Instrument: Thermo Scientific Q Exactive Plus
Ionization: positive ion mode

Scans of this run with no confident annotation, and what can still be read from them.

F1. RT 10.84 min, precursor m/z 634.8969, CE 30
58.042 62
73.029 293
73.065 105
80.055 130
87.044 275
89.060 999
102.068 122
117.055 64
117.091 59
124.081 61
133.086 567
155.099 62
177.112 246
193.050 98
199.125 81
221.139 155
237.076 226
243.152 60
Small ions: 117.091 C6H13O2+, 117.055 C5H9O3+, 89.060 C4H9O2+, 87.044 C4H7O2+, 73.065 C4H9O+, 73.029 C3H5O2+. Possible markers: 89.060 (polyethylene glycol unit). The spectrum may be mixed.

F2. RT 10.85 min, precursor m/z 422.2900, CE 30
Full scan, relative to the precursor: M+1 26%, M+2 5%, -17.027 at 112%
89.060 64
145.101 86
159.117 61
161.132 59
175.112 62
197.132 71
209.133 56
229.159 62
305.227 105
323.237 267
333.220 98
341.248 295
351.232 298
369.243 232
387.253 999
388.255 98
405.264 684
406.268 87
[M+NH4]+ of C24H36O5; a weak lead is 3a-7,12-diketo-cholanic-acid, CC(CCC(=O)O)C1CCC2C3C(=O)CC4CC(O)CCC4(C)C3CC(=O)C12C or something close to it. Likely class: Steroids and steroid derivatives.
Assigned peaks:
- m/z 405.264 C24H37O5+
- m/z 387.253 C24H35O4+
- m/z 369.243 C24H33O3+
- m/z 351.232 C24H31O2+
- m/z 341.248 C23H33O2+
- m/z 333.220 C24H29O+
- m/z 323.237 C23H31O+
- m/z 305.227 C23H29+
- m/z 229.159 C16H21O+
- m/z 209.133 C16H17+
- m/z 197.132 C15H17+
- m/z 175.112 C12H15O+
- m/z 161.132 C12H17+
- m/z 159.117 C12H15+
- m/z 145.101 C11H13+
Structure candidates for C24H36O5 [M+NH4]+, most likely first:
- 3a-7,12-diketo-cholanic-acid, CC(CCC(=O)O)C1CCC2C3C(=O)CC4CC(O)CCC4(C)C3CC(=O)C12C 0.16
- 3alpha-Hydroxy-1,7-dioxo-5beta-cholan-24-oic Acid, CC(CCC(=O)O)C1CCC2C3C(=O)CC4CC(O)CC(=O)C4(C)C3CCC12C 0.04
- 3alpha,11-Dihydroxy-12-oxo-5beta-chol-9(11)-en-24-oic Acid, CC(CCC(=O)O)C1CCC2C3CCC4CC(O)CCC4(C)C3=C(O)C(=O)C12C 0.04
- not listed 0.76

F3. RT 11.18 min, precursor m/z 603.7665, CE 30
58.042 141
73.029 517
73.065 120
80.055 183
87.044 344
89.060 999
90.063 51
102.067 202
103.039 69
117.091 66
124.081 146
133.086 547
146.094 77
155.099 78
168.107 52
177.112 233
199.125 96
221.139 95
Small ions: 117.091 C6H13O2+, 103.039 C4H7O3+, 89.060 C4H9O2+, 87.044 C4H7O2+, 73.065 C4H9O+, 73.029 C3H5O2+. Possible markers: 89.060 (polyethylene glycol unit). The spectrum may be mixed.

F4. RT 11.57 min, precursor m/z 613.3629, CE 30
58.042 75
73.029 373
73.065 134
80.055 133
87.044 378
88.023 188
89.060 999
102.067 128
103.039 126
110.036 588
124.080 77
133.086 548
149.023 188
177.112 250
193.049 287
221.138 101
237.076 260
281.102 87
Small ions: 103.039 C4H7O3+, 89.060 C4H9O2+, 87.044 C4H7O2+, 73.065 C4H9O+, 73.029 C3H5O2+. Possible markers: 89.060 (polyethylene glycol unit). The spectrum may be mixed.

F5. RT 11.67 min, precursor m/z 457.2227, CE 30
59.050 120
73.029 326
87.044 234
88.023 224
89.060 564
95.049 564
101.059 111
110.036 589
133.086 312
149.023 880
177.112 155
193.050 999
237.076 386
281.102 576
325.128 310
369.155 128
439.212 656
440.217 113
Neutral losses: H2O to 439.212. Formula candidates: C26H33O7+ (score 0.95, explains 90%). Under C26H33O7+: fragments: 439.212 C26H31O6+, 325.128 C16H21O7+, 281.102 C14H17O6+, 237.076 C12H13O5+, 193.050 C10H9O4+, 149.023 C8H5O3+, 101.059 C5H9O2+, 95.049 C6H7O+, 87.044 C4H7O2+, 73.029 C3H5O2+, 59.050 C3H7O+. The spectrum may be mixed.

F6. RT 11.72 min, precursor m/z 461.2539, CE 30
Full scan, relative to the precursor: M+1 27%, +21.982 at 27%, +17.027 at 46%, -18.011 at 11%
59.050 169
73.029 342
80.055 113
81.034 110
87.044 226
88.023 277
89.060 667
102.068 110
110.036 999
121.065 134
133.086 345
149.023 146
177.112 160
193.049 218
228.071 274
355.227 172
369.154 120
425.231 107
Ion C26H37O7+, likely [M+H]+ of C26H36O7; structure open. This scan alone may not settle the call.
Assigned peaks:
- m/z 425.231 C26H33O5+
- m/z 355.227 C23H31O3+
- m/z 193.049 C10H9O4+
- m/z 149.023 C8H5O3+
- m/z 121.065 C8H9O+
- m/z 110.036 C6H6O2+•
- m/z 87.044 C4H7O2+
- m/z 81.034 C5H5O+
- m/z 73.029 C3H5O2+
- m/z 59.050 C3H7O+

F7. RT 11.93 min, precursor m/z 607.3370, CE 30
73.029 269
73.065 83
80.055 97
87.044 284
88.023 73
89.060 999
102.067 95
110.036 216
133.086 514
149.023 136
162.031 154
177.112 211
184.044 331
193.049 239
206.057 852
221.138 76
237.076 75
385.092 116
Small ions: 89.060 C4H9O2+, 87.044 C4H7O2+, 73.065 C4H9O+, 73.029 C3H5O2+. Possible markers: 89.060 (polyethylene glycol unit). Formula candidates: C33H52O8P+ (score 0.12, explains 87%); C35H47N2O7+ (score 0.12, explains 80%). The spectrum may be mixed.

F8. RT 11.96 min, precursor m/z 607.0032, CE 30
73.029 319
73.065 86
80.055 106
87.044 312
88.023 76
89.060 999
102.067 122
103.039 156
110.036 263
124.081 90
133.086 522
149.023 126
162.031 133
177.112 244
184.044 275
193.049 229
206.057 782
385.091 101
Small ions: 103.039 C4H7O3+, 89.060 C4H9O2+, 87.044 C4H7O2+, 73.065 C4H9O+, 73.029 C3H5O2+. Possible markers: 89.060 (polyethylene glycol unit). Formula candidates: C24H17O15P2+ (score 0.32, explains 90%). The spectrum may be mixed.

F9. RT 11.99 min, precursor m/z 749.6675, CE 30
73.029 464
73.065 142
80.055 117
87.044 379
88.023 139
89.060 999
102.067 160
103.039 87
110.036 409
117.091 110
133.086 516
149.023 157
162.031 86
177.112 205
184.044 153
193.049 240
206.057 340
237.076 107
Small ions: 117.091 C6H13O2+, 103.039 C4H7O3+, 89.060 C4H9O2+, 87.044 C4H7O2+, 73.065 C4H9O+, 73.029 C3H5O2+. Possible markers: 89.060 (polyethylene glycol unit).

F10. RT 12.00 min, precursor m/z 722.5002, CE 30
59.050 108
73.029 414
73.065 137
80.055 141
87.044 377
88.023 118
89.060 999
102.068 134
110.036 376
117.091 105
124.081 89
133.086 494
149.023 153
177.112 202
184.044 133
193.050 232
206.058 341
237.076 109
Small ions: 117.091 C6H13O2+, 89.060 C4H9O2+, 87.044 C4H7O2+, 73.065 C4H9O+, 73.029 C3H5O2+, 59.050 C3H7O+. Possible markers: 89.060 (polyethylene glycol unit).

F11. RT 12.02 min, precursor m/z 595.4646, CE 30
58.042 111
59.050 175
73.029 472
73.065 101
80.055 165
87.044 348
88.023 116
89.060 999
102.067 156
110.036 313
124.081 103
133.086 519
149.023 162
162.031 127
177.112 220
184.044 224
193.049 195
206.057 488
Small ions: 89.060 C4H9O2+, 87.044 C4H7O2+, 73.065 C4H9O+, 73.029 C3H5O2+, 59.050 C3H7O+. Possible markers: 89.060 (polyethylene glycol unit).

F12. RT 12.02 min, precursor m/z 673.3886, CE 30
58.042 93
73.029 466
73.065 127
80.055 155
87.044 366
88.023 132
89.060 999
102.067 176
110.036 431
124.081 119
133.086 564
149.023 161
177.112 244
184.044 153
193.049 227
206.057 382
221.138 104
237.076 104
Small ions: 89.060 C4H9O2+, 87.044 C4H7O2+, 73.065 C4H9O+, 73.029 C3H5O2+. Possible markers: 89.060 (polyethylene glycol unit). The spectrum may be mixed.

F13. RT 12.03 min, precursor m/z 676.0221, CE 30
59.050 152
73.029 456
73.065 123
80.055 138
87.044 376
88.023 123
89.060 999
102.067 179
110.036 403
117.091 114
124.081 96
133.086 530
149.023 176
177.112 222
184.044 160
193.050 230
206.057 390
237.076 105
Small ions: 117.091 C6H13O2+, 89.060 C4H9O2+, 87.044 C4H7O2+, 73.065 C4H9O+, 73.029 C3H5O2+, 59.050 C3H7O+. Possible markers: 89.060 (polyethylene glycol unit). The spectrum may be mixed.

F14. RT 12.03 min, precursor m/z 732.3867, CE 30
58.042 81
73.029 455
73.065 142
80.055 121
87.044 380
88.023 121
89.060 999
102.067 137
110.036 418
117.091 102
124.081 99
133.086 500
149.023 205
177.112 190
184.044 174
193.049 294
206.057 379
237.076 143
Small ions: 117.091 C6H13O2+, 89.060 C4H9O2+, 87.044 C4H7O2+, 73.065 C4H9O+, 73.029 C3H5O2+. Possible markers: 89.060 (polyethylene glycol unit). The spectrum may be mixed.

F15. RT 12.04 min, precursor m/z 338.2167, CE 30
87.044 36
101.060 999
Small ions: 101.060 C5H9O2+. Formula candidates: C15H32NO7+ (score 0.89, explains 92%). Top candidate: [M+NH4]+ of C15H28O7.

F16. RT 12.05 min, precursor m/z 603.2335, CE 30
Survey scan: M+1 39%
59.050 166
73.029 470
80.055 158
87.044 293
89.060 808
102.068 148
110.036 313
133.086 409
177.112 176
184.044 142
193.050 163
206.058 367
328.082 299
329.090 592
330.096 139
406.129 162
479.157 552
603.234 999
Small ions: 89.060 C4H9O2+, 87.044 C4H7O2+, 73.029 C3H5O2+, 59.050 C3H7O+. Possible markers: 89.060 (polyethylene glycol unit). Formula candidates: C33H35N2O9+ (score 0.35, explains 86%).

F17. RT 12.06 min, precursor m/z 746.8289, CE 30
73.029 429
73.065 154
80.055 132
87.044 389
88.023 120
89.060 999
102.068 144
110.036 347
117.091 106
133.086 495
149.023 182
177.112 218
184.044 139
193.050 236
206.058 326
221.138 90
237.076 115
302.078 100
Small ions: 117.091 C6H13O2+, 89.060 C4H9O2+, 87.044 C4H7O2+, 73.065 C4H9O+, 73.029 C3H5O2+. Possible markers: 89.060 (polyethylene glycol unit).

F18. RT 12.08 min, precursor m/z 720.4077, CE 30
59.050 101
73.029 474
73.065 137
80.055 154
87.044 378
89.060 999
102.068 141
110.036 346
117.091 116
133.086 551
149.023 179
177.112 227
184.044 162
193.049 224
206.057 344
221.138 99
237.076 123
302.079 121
Formula candidates: C35H63NO12P+ (score 0.60, explains 89%). Under C35H63NO12P+: fragments: 302.079 C12H17NO6P+, 237.076 C12H13O5+, 221.138 C10H21O5+, 206.057 C7H13NO4P+, 193.049 C10H9O4+, 184.044 C4H10NO7+, 177.112 C8H17O4+, 149.023 C8H5O3+, 117.091 C6H13O2+, 89.060 C4H9O2+, 87.044 C4H7O2+, 73.065 C4H9O+, 73.029 C3H5O2+, 59.050 C3H7O+. The spectrum may be mixed.

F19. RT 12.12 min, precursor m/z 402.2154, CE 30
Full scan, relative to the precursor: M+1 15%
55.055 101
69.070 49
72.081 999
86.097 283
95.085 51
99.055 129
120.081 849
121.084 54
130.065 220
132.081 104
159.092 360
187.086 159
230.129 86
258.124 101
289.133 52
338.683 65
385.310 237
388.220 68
Small ions: 159.092 C10H11N2+, 132.081 C9H10N+, 130.065 C9H8N+, 120.081 C8H10N+, 99.055 C4H7N2O+, 95.085 C7H11+, 86.097 C5H12N+, 72.081 C4H10N+, 55.055 C4H7+. Possible markers: 159.092 (tryptophan immonium), 130.065 (indole methylene), 120.081 (phenylalanine immonium). Formula candidates: C23H29N3NaO2+ (score 0.08, explains 82%).

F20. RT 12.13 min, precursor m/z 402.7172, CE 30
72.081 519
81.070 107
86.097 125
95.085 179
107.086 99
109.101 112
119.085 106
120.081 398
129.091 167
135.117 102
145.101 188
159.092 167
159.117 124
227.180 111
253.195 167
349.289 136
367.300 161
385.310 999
Small ions: 159.117 C12H15+, 159.092 C10H11N2+, 145.101 C11H13+, 135.117 C10H15+, 129.091 C7H13O2+, 120.081 C8H10N+, 119.085 C9H11+, 109.101 C8H13+, 107.086 C8H11+, 95.085 C7H11+, 86.097 C5H12N+, 81.070 C6H9+, 72.081 C4H10N+. Possible markers: 159.092 (tryptophan immonium), 120.081 (phenylalanine immonium). The spectrum may be mixed.

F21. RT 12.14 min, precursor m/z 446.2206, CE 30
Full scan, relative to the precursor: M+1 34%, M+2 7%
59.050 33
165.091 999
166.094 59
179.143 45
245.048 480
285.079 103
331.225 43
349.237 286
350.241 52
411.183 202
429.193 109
Tentative composition C21H36NO7S+.
Assigned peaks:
- m/z 429.193 C21H33O7S+
- m/z 411.183 C21H31O6S+
- m/z 349.237 C21H33O4+
- m/z 285.079 C13H17O5S+
- m/z 245.048 C10H13O5S+
- m/z 179.143 C12H19O+
- m/z 165.091 C10H13O2+

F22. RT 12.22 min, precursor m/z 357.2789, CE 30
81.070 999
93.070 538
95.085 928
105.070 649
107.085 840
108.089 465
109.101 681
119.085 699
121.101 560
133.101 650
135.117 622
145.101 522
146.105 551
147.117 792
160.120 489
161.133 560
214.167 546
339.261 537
Small ions: 147.117 C11H15+, 145.101 C11H13+, 135.117 C10H15+, 121.101 C9H13+, 119.085 C9H11+, 109.101 C8H13+, 107.085 C8H11+, 105.070 C8H9+, 95.085 C7H11+, 93.070 C7H9+, 81.070 C6H9+. Formula candidates: C24H37O2+ (score 0.34, explains 64%). The spectrum may be mixed.

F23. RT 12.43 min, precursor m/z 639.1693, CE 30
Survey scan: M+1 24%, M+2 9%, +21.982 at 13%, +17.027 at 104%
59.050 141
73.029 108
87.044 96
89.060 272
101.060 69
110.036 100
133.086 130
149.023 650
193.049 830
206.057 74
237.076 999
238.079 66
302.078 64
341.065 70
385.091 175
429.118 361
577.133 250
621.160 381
[M+H]+ of C32H30O14; a weak lead is O=C(OCCO)c1ccc(C(=O)OCCOC(=O)c2ccc(C(=O)OCCOC(=O)c3ccc(C(=O)OCCO)cc3)cc2)cc1 or something close to it.
Assigned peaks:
- m/z 621.160 C32H29O13+
- m/z 577.133 C30H25O12+
- m/z 429.118 C22H21O9+
- m/z 385.091 C20H17O8+
- m/z 341.065 C18H13O7+
- m/z 237.076 C12H13O5+
- m/z 193.049 C10H9O4+
- m/z 149.023 C8H5O3+
- m/z 101.060 C5H9O2+
- m/z 89.060 C4H9O2+
- m/z 87.044 C4H7O2+
- m/z 73.029 C3H5O2+
- m/z 59.050 C3H7O+
Structure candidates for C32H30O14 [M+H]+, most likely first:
- O=C(OCCO)c1ccc(C(=O)OCCOC(=O)c2ccc(C(=O)OCCOC(=O)c3ccc(C(=O)OCCO)cc3)cc2)cc1 0.41
- O=C(OCCO)c1cccc(C(=O)OCCOC(=O)c2ccc(C(=O)OCCOC(=O)c3cccc(C(=O)OCCO)c3)cc2)c1 0.04
- not listed 0.55

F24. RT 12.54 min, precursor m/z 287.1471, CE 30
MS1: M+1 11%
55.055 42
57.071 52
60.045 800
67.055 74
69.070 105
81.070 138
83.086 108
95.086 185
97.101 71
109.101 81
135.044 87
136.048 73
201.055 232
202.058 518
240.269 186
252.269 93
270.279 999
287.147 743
Composition C17H20NO3+; not identified further. The selected precursor is its M+1 isotope peak.

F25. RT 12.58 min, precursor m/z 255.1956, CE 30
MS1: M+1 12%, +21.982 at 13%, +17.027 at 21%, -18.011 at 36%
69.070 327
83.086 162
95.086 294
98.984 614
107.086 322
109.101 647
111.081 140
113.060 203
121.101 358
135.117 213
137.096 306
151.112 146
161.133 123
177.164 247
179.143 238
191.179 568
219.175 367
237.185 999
Ion C15H27O3+, likely [M+H]+ of C15H26O3; structure open.
Assigned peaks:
- m/z 237.185 C15H25O2+
- m/z 219.175 C15H23O+
- m/z 191.179 C14H23+
- m/z 179.143 C12H19O+
- m/z 177.164 C13H21+
- m/z 161.133 C12H17+
- m/z 151.112 C10H15O+
- m/z 137.096 C9H13O+
- m/z 135.117 C10H15+
- m/z 121.101 C9H13+
- m/z 113.060 C6H9O2+
- m/z 111.081 C7H11O+
- m/z 109.101 C8H13+
- m/z 107.086 C8H11+
- m/z 95.086 C7H11+
- m/z 83.086 C6H11+
- m/z 69.070 C5H9+
